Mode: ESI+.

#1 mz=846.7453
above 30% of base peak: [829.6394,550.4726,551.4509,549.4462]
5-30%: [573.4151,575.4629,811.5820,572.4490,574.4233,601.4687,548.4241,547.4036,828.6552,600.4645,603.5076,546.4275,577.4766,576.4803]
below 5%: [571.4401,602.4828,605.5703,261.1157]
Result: Tentative composition C53H98NO6+. The selected precursor is its M+2 isotope peak. Retention time: 1604 s.

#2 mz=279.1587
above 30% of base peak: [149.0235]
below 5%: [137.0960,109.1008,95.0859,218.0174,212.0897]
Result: Tentatively Dibutyl phthalate, CCCCOC(=O)c1ccccc1C(=O)OCCCC or a related isomer (C16H22O4, [M+H]+). Class: Benzene and substituted derivatives. (p = 0.52). Retention time: 1527 s.
Peak assignments: 149.0235 = C8H5O3+
Ranked candidates for C16H22O4 [M+H]+: Dibutyl phthalate, CCCCOC(=O)c1ccccc1C(=O)OCCCC 0.52 | Diisobutyl phthalate, CC(C)COC(=O)c1ccccc1C(=O)OCC(C)C 0.07 | MEHP, CCCCC(CC)COC(=O)c1ccccc1C(=O)O 0.05 | none of these 0.36

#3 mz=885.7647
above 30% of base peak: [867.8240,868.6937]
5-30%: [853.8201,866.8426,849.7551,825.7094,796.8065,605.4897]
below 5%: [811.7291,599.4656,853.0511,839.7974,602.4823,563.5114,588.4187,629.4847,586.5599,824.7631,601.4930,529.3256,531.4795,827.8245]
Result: Tentative composition C55H101N2O6+. This ion alone may not settle the call. Retention time: 1597 s.

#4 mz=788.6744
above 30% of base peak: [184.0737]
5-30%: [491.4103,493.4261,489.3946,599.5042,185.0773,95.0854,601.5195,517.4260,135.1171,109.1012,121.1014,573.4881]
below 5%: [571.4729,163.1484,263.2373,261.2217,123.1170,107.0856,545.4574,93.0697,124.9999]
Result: Fragments with one fitting formula: 135.1171 C10H15+, 121.1014 C9H13+, 109.1012 C8H13+, 95.0854 C7H11+. Formula: undetermined. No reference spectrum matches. Retention time: 1529 s.

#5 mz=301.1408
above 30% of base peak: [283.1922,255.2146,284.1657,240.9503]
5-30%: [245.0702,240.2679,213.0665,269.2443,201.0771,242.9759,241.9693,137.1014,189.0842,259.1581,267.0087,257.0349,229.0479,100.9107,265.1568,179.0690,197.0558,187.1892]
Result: Tentative composition C16H22NaO4+. A better scan would help confirm this. Some main peaks are unassigned, so the spectrum may be mixed. Retention time: 1563 s.

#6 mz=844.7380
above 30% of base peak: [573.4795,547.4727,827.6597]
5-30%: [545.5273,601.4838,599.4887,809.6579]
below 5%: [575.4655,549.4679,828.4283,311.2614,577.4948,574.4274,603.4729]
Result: Ion formula C53H98NO6+; adduct and structure open. Retention time: 1588 s.

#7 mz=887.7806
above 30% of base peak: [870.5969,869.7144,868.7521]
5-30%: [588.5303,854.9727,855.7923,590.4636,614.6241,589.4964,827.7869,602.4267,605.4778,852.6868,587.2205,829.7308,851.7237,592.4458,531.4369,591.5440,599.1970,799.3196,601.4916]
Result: Tentative composition C55H103N2O6+. This ion alone may not settle the call. Some main peaks are unassigned, so the spectrum may be mixed. Retention time: 1622 s.

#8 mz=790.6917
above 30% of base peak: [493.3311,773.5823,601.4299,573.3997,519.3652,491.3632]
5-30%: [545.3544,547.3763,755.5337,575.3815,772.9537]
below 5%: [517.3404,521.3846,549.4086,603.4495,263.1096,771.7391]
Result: Tentative composition C49H92NO6+. Some main peaks are unassigned, so the spectrum may be mixed. Retention time: 1553 s.

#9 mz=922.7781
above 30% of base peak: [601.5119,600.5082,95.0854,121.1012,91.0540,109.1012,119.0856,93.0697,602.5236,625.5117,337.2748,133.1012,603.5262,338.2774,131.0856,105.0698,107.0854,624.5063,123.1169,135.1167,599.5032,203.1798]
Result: Tentative composition C59H102NO6+. The selected precursor is its M+2 isotope peak. (p = 0.78). Retention time: 1593 s.

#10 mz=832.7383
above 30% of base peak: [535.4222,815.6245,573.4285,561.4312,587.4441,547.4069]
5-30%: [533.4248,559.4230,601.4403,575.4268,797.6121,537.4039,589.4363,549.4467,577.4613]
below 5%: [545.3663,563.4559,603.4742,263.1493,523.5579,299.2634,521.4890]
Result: Tentative composition C52H98NO6+. Some main peaks are unassigned, so the spectrum may be mixed. Retention time: 1606 s.

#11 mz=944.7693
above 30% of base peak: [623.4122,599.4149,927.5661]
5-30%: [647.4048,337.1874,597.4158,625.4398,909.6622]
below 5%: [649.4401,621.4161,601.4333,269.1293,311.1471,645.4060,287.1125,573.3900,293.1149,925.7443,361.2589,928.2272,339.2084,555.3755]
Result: Tentative composition C61H102NO6+. Retention time: 1578 s.

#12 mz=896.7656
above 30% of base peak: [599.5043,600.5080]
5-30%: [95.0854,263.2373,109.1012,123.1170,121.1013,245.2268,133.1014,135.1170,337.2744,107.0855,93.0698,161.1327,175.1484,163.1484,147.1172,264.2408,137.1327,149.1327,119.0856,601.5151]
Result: Tentative composition C57H102NO6+. Retention time: 1595 s.
Peak assignments: 599.5043 = C39H67O4+ | 337.2744 = C21H37O3+ | 263.2373 = C18H31O+ | 245.2268 = C18H29+ | 175.1484 = C13H19+ | 163.1484 = C12H19+ | 161.1327 = C12H17+ | 149.1327 = C11H17+ | 147.1172 = C11H15+ | 137.1327 = C10H17+ | 135.1170 = C10H15+ | 133.1014 = C10H13+ | 123.1170 = C9H15+ | 121.1013 = C9H13+ | 119.0856 = C9H11+ | 109.1012 = C8H13+ | 107.0855 = C8H11+ | 95.0854 = C7H11+ | 93.0698 = C7H9+

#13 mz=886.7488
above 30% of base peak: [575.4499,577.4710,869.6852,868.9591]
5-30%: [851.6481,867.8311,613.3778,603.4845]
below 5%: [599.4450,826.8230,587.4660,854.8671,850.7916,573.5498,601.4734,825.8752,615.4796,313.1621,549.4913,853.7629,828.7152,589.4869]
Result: Tentative composition C55H100NO7+. A better scan would help confirm this. Retention time: 1576 s.

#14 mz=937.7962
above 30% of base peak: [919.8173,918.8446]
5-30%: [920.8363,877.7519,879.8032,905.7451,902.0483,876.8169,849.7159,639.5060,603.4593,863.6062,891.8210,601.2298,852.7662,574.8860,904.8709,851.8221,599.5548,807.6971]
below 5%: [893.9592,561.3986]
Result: Tentative composition C59H105N2O6+. This ion alone may not settle the call. Retention time: 1601 s.

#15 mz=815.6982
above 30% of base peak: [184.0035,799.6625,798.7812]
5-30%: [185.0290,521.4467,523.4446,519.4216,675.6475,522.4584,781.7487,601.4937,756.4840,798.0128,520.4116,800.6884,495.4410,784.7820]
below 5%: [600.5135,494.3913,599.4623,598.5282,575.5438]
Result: Tentative composition C47H96N2O6P+. A better scan would help confirm this. Retention time: 1540 s.

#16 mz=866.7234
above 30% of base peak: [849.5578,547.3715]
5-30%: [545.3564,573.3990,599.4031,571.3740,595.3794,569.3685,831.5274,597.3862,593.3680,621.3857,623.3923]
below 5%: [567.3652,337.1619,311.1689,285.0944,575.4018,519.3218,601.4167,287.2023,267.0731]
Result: Tentative composition C55H96NO6+. Some main peaks are unassigned, so the spectrum may be mixed. Retention time: 1555 s.

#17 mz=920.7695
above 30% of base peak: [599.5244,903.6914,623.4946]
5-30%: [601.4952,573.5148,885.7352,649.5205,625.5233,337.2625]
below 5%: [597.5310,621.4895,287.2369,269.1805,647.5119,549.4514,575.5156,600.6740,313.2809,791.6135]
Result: Tentative composition C59H102NO6+. A better scan would help confirm this. Retention time: 1588 s.

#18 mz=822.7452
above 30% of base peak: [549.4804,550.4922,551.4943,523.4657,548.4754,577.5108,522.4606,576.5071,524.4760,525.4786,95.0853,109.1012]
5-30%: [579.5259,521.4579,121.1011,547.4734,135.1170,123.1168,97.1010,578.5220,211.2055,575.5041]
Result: Ion formula C51H98NO6+; adduct and structure open. The selected precursor is its M+2 isotope peak. Retention time: 1619 s.

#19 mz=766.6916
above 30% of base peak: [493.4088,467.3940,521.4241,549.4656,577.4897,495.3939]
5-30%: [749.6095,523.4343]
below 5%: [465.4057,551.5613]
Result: Tentative composition C47H92NO6+. Retention time: 1584 s.

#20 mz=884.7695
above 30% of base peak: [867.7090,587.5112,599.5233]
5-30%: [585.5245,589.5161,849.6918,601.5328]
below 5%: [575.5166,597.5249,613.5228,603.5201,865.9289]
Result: Tentative composition C56H102NO6+. Retention time: 1612 s.

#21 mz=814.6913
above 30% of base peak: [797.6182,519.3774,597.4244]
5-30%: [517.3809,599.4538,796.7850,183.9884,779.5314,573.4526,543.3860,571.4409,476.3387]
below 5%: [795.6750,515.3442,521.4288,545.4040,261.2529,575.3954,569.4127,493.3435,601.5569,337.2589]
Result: Ion formula C51H92NO6+; adduct and structure open. A better scan would help confirm this. Some main peaks are unassigned, so the spectrum may be mixed. Retention time: 1534 s.

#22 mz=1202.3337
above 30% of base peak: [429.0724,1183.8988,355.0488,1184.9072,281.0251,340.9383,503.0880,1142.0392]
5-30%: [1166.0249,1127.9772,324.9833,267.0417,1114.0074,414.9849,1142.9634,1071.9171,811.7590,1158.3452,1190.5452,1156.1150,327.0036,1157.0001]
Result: Reads as siloxane background ion. A better scan would help confirm this. (p = 0.93). Retention time: 1541 s.

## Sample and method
Acquired on: LTQ Velos ETD
Method: LC-MS/MS lipidomics positive mode
Run type: pooled QC
Data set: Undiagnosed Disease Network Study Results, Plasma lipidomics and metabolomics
